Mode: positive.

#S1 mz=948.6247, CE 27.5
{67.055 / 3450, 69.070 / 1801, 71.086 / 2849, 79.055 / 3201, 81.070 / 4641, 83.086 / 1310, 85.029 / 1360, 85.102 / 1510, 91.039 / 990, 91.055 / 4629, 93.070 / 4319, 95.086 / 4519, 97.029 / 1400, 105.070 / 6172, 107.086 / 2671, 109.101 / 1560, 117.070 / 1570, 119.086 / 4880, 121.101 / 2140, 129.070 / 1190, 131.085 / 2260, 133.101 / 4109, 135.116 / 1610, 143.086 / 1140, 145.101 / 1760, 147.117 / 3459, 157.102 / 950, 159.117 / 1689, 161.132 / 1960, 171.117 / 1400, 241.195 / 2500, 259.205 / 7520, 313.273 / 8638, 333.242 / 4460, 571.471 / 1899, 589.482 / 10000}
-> Fragments with one fitting formula: 171.117 C13H15+, 161.132 C12H17+, 159.117 C12H15+, 157.102 C12H13+, 147.117 C11H15+, 145.101 C11H13+, 143.086 C11H11+, 135.116 C10H15+, 133.101 C10H13+, 131.085 C10H11+, 129.070 C10H9+, 121.101 C9H13+, 119.086 C9H11+, 117.070 C9H9+, 109.101 C8H13+, 107.086 C8H11+, 105.070 C8H9+, 97.029 C5H5O2+, 95.086 C7H11+, 93.070 C7H9+, 91.055 C7H7+, 91.039 C3H7O3+, 85.102 C6H13+, 85.029 C4H5O2+, 83.086 C6H11+, 81.070 C6H9+, 79.055 C6H7+, 71.086 C5H11+, 69.070 C5H9+, 67.055 C5H7+. Commonly read as 91.055 (benzyl or tropylium), though other structures fit.

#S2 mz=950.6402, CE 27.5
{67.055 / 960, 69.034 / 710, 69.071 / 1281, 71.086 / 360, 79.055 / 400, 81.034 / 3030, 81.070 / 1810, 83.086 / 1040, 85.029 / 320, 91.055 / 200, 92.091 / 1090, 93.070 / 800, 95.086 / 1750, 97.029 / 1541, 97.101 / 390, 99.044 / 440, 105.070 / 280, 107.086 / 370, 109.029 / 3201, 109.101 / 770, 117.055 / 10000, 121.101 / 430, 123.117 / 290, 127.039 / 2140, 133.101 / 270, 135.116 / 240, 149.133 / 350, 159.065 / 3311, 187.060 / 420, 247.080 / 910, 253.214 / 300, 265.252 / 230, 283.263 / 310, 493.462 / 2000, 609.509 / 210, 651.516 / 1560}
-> Fragments with one fitting formula: 127.039 C6H7O3+, 117.055 C5H9O3+, 109.101 C8H13+, 109.029 C6H5O2+, 97.029 C5H5O2+, 95.086 C7H11+, 93.070 C7H9+, 83.086 C6H11+, 81.070 C6H9+, 81.034 C5H5O+, 69.071 C5H9+, 69.034 C4H5O+, 67.055 C5H7+.

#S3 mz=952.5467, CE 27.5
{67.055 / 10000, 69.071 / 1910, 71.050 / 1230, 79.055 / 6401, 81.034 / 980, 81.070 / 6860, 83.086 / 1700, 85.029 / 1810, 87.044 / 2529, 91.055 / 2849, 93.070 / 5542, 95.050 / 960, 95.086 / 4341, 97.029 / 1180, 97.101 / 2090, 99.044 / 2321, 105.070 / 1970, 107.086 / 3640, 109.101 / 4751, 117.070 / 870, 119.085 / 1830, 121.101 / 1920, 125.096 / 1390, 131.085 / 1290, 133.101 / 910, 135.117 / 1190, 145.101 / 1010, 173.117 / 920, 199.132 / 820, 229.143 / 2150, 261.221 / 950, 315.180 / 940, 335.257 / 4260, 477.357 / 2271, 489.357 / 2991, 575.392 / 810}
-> Fragments with one fitting formula: 135.117 C10H15+, 131.085 C10H11+, 125.096 C8H13O+, 121.101 C9H13+, 119.085 C9H11+, 117.070 C9H9+, 109.101 C8H13+, 107.086 C8H11+, 105.070 C8H9+, 99.044 C5H7O2+, 97.101 C7H13+, 97.029 C5H5O2+, 95.086 C7H11+, 95.050 C6H7O+, 93.070 C7H9+, 91.055 C7H7+, 87.044 C4H7O2+, 85.029 C4H5O2+, 83.086 C6H11+, 81.070 C6H9+, 81.034 C5H5O+, 79.055 C6H7+, 71.050 C4H7O+, 69.071 C5H9+, 67.055 C5H7+. Commonly read as 91.055 (benzyl or tropylium), though other structures fit. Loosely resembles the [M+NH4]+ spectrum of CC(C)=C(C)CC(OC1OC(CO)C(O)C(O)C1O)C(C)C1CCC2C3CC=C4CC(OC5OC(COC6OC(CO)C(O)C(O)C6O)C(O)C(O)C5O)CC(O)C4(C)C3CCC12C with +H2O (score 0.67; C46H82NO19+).

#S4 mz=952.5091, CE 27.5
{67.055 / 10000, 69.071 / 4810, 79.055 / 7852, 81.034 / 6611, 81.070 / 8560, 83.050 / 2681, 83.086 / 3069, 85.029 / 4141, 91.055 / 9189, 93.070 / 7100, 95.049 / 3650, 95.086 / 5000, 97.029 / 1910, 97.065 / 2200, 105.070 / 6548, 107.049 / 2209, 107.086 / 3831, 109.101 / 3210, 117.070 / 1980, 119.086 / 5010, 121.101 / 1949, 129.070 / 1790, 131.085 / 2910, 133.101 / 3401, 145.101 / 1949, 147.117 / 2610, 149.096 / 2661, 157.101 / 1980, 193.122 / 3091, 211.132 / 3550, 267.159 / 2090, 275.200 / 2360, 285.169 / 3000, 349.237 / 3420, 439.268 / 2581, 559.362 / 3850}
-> Fragments with one fitting formula: 157.101 C12H13+, 149.096 C10H13O+, 147.117 C11H15+, 145.101 C11H13+, 133.101 C10H13+, 131.085 C10H11+, 129.070 C10H9+, 121.101 C9H13+, 119.086 C9H11+, 117.070 C9H9+, 109.101 C8H13+, 107.086 C8H11+, 107.049 C7H7O+, 105.070 C8H9+, 97.065 C6H9O+, 97.029 C5H5O2+, 95.086 C7H11+, 95.049 C6H7O+, 93.070 C7H9+, 91.055 C7H7+, 85.029 C4H5O2+, 83.086 C6H11+, 83.050 C5H7O+, 81.070 C6H9+, 81.034 C5H5O+, 79.055 C6H7+, 69.071 C5H9+, 67.055 C5H7+. Commonly read as 91.055 (benzyl or tropylium), though other structures fit.

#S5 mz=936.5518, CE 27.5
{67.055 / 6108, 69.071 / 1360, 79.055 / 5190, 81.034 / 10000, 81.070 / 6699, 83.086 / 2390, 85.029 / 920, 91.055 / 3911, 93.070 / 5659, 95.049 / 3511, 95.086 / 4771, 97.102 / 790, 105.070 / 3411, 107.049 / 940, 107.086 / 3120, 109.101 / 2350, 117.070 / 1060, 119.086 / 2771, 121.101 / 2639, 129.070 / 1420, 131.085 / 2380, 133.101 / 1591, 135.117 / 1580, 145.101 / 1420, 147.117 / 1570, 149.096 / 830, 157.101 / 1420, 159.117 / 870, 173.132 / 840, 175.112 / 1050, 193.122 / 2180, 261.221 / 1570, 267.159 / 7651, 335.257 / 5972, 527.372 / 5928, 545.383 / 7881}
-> Fragments with one fitting formula: 173.132 C13H17+, 159.117 C12H15+, 157.101 C12H13+, 147.117 C11H15+, 145.101 C11H13+, 135.117 C10H15+, 133.101 C10H13+, 131.085 C10H11+, 129.070 C10H9+, 121.101 C9H13+, 119.086 C9H11+, 117.070 C9H9+, 109.101 C8H13+, 107.086 C8H11+, 107.049 C7H7O+, 105.070 C8H9+, 97.102 C7H13+, 95.086 C7H11+, 95.049 C6H7O+, 93.070 C7H9+, 91.055 C7H7+, 85.029 C4H5O2+, 83.086 C6H11+, 81.070 C6H9+, 81.034 C5H5O+, 79.055 C6H7+, 69.071 C5H9+, 67.055 C5H7+. Commonly read as 91.055 (benzyl or tropylium), though other structures fit.

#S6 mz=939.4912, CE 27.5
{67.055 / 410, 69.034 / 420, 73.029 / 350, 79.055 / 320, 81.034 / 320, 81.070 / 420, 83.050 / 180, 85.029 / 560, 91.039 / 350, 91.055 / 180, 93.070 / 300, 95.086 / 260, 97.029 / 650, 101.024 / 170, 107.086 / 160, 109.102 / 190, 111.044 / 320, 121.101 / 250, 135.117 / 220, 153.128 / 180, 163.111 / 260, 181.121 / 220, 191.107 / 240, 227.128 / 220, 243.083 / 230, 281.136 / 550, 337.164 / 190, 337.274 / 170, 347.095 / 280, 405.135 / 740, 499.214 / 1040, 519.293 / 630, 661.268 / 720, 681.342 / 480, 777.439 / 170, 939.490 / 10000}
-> C46H76NaO18+; most likely C46H76O18 as [M+Na]+. No structure assigned. Estimated probability 0.78.
Annotated peaks: 67.055 = C5H7+; 69.034 = C4H5O+; 73.029 = C3H5O2+; 79.055 = C6H7+; 81.034 = C5H5O+; 81.070 = C6H9+; 83.050 = C5H7O+; 85.029 = C4H5O2+; 91.039 = C3H7O3+; 91.055 = C7H7+; 93.070 = C7H9+; 95.086 = C7H11+; 97.029 = C5H5O2+; 101.024 = C4H5O3+; 107.086 = C8H11+; 109.102 = C8H13+; 111.044 = C6H7O2+; 121.101 = C9H13+; 135.117 = C10H15+; 153.128 = C10H17O+; 163.111 = C11H15O+; 191.107 = C12H15O2+; 227.128 = C12H19O4+; 281.136 = C13H22NaO5+; 337.274 = C21H37O3+; 347.095 = C12H20NaO10+; 405.135 = C24H21O6+; 519.293 = C27H44NaO8+; 661.268 = C28H46NaO16+; 777.439 = C40H66NaO13+; 939.490 = C46H76NaO18+ precursor

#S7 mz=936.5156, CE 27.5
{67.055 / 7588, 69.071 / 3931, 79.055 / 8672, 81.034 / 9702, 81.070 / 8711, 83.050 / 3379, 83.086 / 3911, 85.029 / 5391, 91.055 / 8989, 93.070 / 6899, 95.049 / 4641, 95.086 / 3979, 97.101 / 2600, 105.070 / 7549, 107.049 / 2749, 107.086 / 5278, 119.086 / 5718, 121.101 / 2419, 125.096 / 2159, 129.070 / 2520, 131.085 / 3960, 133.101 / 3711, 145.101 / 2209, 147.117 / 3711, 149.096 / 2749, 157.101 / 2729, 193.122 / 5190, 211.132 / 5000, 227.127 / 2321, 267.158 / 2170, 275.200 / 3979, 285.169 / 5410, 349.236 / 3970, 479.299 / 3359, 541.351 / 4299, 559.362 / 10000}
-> Ion formula probably C45H78NO19+. Estimated probability 0.63.
Annotated peaks: 67.055 = C5H7+; 69.071 = C5H9+; 79.055 = C6H7+; 81.034 = C5H5O+; 81.070 = C6H9+; 83.050 = C5H7O+; 83.086 = C6H11+; 85.029 = C4H5O2+; 91.055 = C7H7+; 93.070 = C7H9+; 95.049 = C6H7O+; 95.086 = C7H11+; 97.101 = C7H13+; 105.070 = C8H9+; 107.049 = C7H7O+; 107.086 = C8H11+; 119.086 = C9H11+; 121.101 = C9H13+; 125.096 = C8H13O+; 129.070 = C10H9+; 131.085 = C10H11+; 133.101 = C10H13+; 145.101 = C11H13+; 147.117 = C11H15+; 149.096 = C10H13O+; 157.101 = C12H13+; 193.122 = C12H17O2+; 211.132 = C12H19O3+; 227.127 = C12H19O4+; 267.158 = C15H23O4+; 275.200 = C18H27O2+; 479.299 = C27H43O7+; 559.362 = C33H51O7+

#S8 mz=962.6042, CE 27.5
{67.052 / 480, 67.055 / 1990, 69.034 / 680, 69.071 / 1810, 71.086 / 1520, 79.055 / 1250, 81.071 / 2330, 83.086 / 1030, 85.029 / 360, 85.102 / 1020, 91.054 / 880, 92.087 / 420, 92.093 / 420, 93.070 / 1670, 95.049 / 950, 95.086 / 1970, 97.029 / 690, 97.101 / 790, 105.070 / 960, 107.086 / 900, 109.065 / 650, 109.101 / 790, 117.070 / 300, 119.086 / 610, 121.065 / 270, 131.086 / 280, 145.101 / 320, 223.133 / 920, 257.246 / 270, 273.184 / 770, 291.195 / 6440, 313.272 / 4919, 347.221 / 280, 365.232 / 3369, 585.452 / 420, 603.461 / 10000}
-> Ion formula probably C49H88NO17+. Estimated probability 0.56.
Annotated peaks: 67.055 = C5H7+; 69.034 = C4H5O+; 69.071 = C5H9+; 71.086 = C5H11+; 79.055 = C6H7+; 81.071 = C6H9+; 83.086 = C6H11+; 85.102 = C6H13+; 91.054 = C7H7+; 93.070 = C7H9+; 95.049 = C6H7O+; 95.086 = C7H11+; 97.029 = C5H5O2+; 97.101 = C7H13+; 105.070 = C8H9+; 107.086 = C8H11+; 109.065 = C7H9O+; 109.101 = C8H13+; 119.086 = C9H11+; 223.133 = C13H19O3+; 291.195 = C18H27O3+; 365.232 = C21H33O5+; 585.452 = C37H61O5+; 603.461 = C37H63O6+

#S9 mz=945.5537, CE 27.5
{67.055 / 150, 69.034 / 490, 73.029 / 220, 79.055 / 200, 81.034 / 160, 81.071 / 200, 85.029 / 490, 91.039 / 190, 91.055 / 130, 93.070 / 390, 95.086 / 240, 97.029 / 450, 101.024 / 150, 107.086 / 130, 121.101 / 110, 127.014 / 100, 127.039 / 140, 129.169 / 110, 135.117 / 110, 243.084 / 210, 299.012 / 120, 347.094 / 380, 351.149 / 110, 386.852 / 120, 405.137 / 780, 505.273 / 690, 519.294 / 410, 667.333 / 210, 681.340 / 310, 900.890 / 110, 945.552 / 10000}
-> Fragments with one fitting formula: 135.117 C10H15+, 127.039 C6H7O3+, 121.101 C9H13+, 107.086 C8H11+, 101.024 C4H5O3+, 97.029 C5H5O2+, 95.086 C7H11+, 93.070 C7H9+, 91.055 C7H7+, 91.039 C3H7O3+, 85.029 C4H5O2+, 81.071 C6H9+, 81.034 C5H5O+, 79.055 C6H7+, 73.029 C3H5O2+, 67.055 C5H7+. Commonly read as 91.055 (benzyl or tropylium), though other structures fit.

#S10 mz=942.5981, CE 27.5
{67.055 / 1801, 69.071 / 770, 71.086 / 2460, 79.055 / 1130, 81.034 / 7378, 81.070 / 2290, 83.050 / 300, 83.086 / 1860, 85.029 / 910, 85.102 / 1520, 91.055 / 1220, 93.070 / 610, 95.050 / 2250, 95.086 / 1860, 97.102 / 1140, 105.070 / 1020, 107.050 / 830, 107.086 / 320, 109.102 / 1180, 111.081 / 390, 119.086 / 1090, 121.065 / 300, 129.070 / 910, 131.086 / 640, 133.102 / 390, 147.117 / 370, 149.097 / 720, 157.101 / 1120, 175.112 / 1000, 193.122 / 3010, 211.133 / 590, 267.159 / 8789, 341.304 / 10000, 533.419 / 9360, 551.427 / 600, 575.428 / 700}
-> Fragments with one fitting formula: 157.101 C12H13+, 149.097 C10H13O+, 131.086 C10H11+, 129.070 C10H9+, 119.086 C9H11+, 109.102 C8H13+, 107.050 C7H7O+, 105.070 C8H9+, 97.102 C7H13+, 95.086 C7H11+, 95.050 C6H7O+, 93.070 C7H9+, 91.055 C7H7+, 85.102 C6H13+, 85.029 C4H5O2+, 83.086 C6H11+, 81.070 C6H9+, 81.034 C5H5O+, 79.055 C6H7+, 71.086 C5H11+, 69.071 C5H9+, 67.055 C5H7+.

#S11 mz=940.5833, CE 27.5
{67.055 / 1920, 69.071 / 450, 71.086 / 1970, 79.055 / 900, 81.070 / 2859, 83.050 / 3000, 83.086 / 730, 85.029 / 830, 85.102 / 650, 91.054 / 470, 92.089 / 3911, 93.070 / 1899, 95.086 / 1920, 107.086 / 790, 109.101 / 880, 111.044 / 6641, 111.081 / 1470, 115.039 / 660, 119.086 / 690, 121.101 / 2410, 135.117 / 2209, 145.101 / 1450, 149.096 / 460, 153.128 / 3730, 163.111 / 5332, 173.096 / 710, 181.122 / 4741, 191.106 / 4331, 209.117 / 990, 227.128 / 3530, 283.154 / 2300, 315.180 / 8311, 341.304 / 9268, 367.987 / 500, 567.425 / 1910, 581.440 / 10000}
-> Fragments with one fitting formula: 153.128 C10H17O+, 145.101 C11H13+, 135.117 C10H15+, 121.101 C9H13+, 119.086 C9H11+, 115.039 C5H7O3+, 111.081 C7H11O+, 111.044 C6H7O2+, 109.101 C8H13+, 107.086 C8H11+, 95.086 C7H11+, 93.070 C7H9+, 85.102 C6H13+, 85.029 C4H5O2+, 83.086 C6H11+, 83.050 C5H7O+, 81.070 C6H9+, 79.055 C6H7+, 71.086 C5H11+.

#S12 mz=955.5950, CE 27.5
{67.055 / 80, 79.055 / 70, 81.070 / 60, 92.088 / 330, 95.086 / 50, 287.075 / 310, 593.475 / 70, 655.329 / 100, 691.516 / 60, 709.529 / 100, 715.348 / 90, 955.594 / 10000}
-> Fragments with one fitting formula: 95.086 C7H11+, 81.070 C6H9+, 67.055 C5H7+.

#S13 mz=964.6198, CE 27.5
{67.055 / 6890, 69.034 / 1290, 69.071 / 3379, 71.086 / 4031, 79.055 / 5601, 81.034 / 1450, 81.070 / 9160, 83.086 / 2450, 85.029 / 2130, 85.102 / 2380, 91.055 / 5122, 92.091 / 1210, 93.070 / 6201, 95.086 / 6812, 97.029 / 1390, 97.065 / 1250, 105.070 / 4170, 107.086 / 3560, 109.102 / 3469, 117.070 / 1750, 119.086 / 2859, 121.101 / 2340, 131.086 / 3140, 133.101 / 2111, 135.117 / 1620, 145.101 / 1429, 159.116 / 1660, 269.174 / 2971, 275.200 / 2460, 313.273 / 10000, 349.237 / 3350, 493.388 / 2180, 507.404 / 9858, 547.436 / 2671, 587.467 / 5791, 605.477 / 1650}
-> Fragments with one fitting formula: 159.116 C12H15+, 145.101 C11H13+, 135.117 C10H15+, 133.101 C10H13+, 131.086 C10H11+, 121.101 C9H13+, 119.086 C9H11+, 117.070 C9H9+, 109.102 C8H13+, 107.086 C8H11+, 105.070 C8H9+, 97.065 C6H9O+, 97.029 C5H5O2+, 95.086 C7H11+, 93.070 C7H9+, 91.055 C7H7+, 85.102 C6H13+, 85.029 C4H5O2+, 83.086 C6H11+, 81.070 C6H9+, 81.034 C5H5O+, 79.055 C6H7+, 71.086 C5H11+, 69.071 C5H9+, 67.055 C5H7+. Commonly read as 91.055 (benzyl or tropylium), though other structures fit.

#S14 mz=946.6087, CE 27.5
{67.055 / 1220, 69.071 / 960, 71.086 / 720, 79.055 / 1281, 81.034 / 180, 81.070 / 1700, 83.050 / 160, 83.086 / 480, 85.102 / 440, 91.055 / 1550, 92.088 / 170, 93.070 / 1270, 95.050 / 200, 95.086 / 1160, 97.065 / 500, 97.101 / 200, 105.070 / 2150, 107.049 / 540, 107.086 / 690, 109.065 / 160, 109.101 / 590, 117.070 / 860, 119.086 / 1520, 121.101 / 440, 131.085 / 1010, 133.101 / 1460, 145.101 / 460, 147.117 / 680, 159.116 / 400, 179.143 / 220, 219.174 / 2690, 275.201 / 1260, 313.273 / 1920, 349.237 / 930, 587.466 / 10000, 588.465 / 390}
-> Fragments with one fitting formula: 147.117 C11H15+, 133.101 C10H13+, 131.085 C10H11+, 119.086 C9H11+, 117.070 C9H9+, 109.101 C8H13+, 107.086 C8H11+, 107.049 C7H7O+, 105.070 C8H9+, 95.086 C7H11+, 93.070 C7H9+, 91.055 C7H7+, 81.070 C6H9+, 79.055 C6H7+, 71.086 C5H11+, 69.071 C5H9+, 67.055 C5H7+. Commonly read as 91.055 (benzyl or tropylium), though other structures fit.

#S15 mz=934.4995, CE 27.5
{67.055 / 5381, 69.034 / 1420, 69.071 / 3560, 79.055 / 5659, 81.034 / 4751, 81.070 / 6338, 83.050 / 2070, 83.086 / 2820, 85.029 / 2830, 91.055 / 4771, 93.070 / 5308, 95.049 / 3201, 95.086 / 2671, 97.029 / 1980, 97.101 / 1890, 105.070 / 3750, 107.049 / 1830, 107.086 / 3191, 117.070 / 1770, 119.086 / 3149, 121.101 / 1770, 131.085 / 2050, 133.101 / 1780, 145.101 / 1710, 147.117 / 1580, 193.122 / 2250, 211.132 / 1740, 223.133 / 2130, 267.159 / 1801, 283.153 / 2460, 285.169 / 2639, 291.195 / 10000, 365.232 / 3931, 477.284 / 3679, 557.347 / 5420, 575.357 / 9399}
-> C45H76NO19+; most likely C45H72O19 as [M+NH4]+. No structure assigned. Estimated probability 0.81.
Annotated peaks: 67.055 = C5H7+; 69.034 = C4H5O+; 69.071 = C5H9+; 79.055 = C6H7+; 81.034 = C5H5O+; 81.070 = C6H9+; 83.050 = C5H7O+; 83.086 = C6H11+; 85.029 = C4H5O2+; 91.055 = C7H7+; 93.070 = C7H9+; 95.049 = C6H7O+; 95.086 = C7H11+; 97.029 = C5H5O2+; 97.101 = C7H13+; 105.070 = C8H9+; 107.049 = C7H7O+; 107.086 = C8H11+; 117.070 = C9H9+; 119.086 = C9H11+; 121.101 = C9H13+; 131.085 = C10H11+; 133.101 = C10H13+; 145.101 = C11H13+; 147.117 = C11H15+; 193.122 = C12H17O2+; 211.132 = C12H19O3+; 223.133 = C13H19O3+; 267.159 = C15H23O4+; 283.153 = C15H23O5+; 285.169 = C15H25O5+; 291.195 = C18H27O3+; 365.232 = C21H33O5+; 477.284 = C27H41O7+; 557.347 = C33H49O7+; 575.357 = C33H51O8+

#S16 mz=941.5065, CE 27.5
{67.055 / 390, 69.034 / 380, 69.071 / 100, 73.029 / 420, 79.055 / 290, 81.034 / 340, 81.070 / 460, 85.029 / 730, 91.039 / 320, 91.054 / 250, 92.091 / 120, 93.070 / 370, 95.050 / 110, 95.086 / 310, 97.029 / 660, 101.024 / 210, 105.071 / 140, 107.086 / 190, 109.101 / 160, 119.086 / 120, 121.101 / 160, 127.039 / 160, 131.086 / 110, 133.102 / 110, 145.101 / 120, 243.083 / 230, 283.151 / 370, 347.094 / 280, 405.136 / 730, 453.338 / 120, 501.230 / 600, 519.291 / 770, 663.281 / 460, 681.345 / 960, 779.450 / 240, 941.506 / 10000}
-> C46H78NaO18+; most likely C46H78O18 as [M+Na]+. No structure assigned. Estimated probability 0.75.
Annotated peaks: 67.055 = C5H7+; 69.034 = C4H5O+; 69.071 = C5H9+; 73.029 = C3H5O2+; 79.055 = C6H7+; 81.034 = C5H5O+; 81.070 = C6H9+; 85.029 = C4H5O2+; 91.039 = C3H7O3+; 91.054 = C7H7+; 93.070 = C7H9+; 95.050 = C6H7O+; 95.086 = C7H11+; 97.029 = C5H5O2+; 101.024 = C4H5O3+; 105.071 = C8H9+; 107.086 = C8H11+; 109.101 = C8H13+; 119.086 = C9H11+; 121.101 = C9H13+; 127.039 = C6H7O3+; 131.086 = C10H11+; 133.102 = C10H13+; 145.101 = C11H13+; 243.083 = C9H16NaO6+; 283.151 = C13H24NaO5+; 347.094 = C12H20NaO10+; 405.136 = C15H26NaO11+; 453.338 = C30H45O3+; 519.291 = C27H44NaO8+; 681.345 = C33H54NaO13+; 941.506 = C46H78NaO18+ precursor

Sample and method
Organism listed for the study: Prunus persica
Mass spectrometer: Q Exactive
Title: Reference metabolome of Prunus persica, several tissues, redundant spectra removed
